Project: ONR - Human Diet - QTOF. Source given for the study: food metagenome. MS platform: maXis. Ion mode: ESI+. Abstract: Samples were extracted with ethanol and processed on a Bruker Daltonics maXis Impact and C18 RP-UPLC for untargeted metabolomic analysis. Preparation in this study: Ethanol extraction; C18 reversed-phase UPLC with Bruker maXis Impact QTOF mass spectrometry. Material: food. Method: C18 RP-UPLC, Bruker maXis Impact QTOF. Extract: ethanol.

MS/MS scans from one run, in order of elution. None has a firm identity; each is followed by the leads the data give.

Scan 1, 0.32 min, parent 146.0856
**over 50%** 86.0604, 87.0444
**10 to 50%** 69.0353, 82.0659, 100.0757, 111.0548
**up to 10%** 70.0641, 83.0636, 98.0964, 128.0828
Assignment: Small ions: 98.0964 C6H12N+.

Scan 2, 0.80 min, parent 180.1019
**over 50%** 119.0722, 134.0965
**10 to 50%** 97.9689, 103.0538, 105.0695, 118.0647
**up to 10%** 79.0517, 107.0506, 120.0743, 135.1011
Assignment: Likely formula C10H13NO2 ([M+H]+, ion C10H14NO2+). A better scan would help confirm this.
Peak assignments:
  103.0538 C8H7+ loss of C2H7NO2
  105.0695 C8H9+ loss of C2H5NO2
  118.0647 C8H8N+ loss of C2H6O2
  119.0722 C8H9N+•
  134.0965 C9H12N+ loss of CH2O2

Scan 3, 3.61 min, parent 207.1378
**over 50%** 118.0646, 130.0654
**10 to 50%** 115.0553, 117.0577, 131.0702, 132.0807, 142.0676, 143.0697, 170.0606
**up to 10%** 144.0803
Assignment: Small ions: 132.0807 C9H10N+.

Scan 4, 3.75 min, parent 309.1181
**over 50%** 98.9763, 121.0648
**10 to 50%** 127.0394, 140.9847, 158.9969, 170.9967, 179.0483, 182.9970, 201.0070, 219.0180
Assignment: Small ions: 127.0394 C6H7O3+.

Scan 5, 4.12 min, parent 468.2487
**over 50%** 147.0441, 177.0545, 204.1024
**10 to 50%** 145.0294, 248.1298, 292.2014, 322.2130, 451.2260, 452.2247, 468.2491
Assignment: [M+H]+ of C26H33N3O5; a weak lead is COc1cc(C=CC(=O)NCCCCN(CCCN)C(=O)C=Cc2ccc(O)cc2)ccc1O or something close to it.
Peak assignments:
  145.0294 C9H5O2+
  147.0441 C9H7O2+
  177.0545 C10H9O3+
  204.1024 C12H14NO2+
  322.2130 C17H28N3O3+
  468.2491 C26H34N3O5+ (precursor)
Ranked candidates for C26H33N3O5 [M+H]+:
  COc1cc(C=CC(=O)NCCCCN(CCCN)C(=O)C=Cc2ccc(O)cc2)ccc1O: 0.12
  COc1cc(C=CC(=O)NCCCCNCCCNC(=O)C=Cc2ccc(O)cc2)ccc1O: 0.11
  COc1cc(C=CC(=O)N(CCCCN)CCCNC(=O)C=Cc2ccc(O)cc2)ccc1O: 0.10
  COc1cc(C=CC(=O)NCCCNCCCCNC(=O)C=Cc2ccc(O)cc2)ccc1O: 0.05
  none of these: 0.62

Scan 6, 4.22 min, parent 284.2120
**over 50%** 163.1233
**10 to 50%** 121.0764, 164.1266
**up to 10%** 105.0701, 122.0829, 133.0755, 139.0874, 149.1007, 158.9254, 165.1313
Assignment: Tentative composition C18H26N3+.
Peak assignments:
  105.0701 C8H9+
  121.0764 C7H9N2+
  163.1233 C10H15N2+

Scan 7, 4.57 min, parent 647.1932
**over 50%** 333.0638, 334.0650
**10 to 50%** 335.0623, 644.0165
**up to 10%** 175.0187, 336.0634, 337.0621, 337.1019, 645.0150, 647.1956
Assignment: Formula candidates: C26H35N2O17+ (score 0.11, explains 86%).

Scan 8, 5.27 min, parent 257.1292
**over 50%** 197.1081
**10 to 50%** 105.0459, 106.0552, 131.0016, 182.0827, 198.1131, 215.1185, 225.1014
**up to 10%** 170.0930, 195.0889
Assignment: Neutral losses: C2H2O to 215.1185, C2H4O2 to 197.1081.
